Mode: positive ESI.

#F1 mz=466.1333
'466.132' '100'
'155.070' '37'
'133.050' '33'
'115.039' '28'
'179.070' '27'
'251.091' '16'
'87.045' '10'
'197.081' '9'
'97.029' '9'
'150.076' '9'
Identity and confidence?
Tentative formulas, best first: C21H24NO11+ (score 0.77, explains 100%). Under C21H24NO11+: peaks explained: 251.091 C13H15O5+, 197.081 C10H13O4+, 179.070 C10H11O3+, 155.070 C8H11O3+, 150.076 C5H12NO4+, 133.050 C5H9O4+, 115.039 C5H7O3+, 97.029 C5H5O2+, 87.045 C4H7O2+. RT 203 s.

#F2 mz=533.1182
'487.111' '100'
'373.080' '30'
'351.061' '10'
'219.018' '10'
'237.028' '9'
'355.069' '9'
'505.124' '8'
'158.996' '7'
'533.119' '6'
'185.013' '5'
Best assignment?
Tentative formulas, best first: C19H25N4O12S+ (score 0.39, explains 96%). Precursor loses CH2O2 to 487.111. RT 204 s.

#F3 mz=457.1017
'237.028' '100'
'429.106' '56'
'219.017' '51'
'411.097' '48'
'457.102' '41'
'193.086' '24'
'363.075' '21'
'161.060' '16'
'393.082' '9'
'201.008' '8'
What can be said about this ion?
Reads as metal adduct ion. RT 213 s.

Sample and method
Source: Atriplex canescens
MS platform: Orbitrap Fusion
Study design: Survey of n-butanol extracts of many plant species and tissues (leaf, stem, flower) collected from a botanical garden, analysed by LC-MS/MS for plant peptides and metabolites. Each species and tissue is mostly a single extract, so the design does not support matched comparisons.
Material: leaf
Setting: botanical garden, adult live plants
Study: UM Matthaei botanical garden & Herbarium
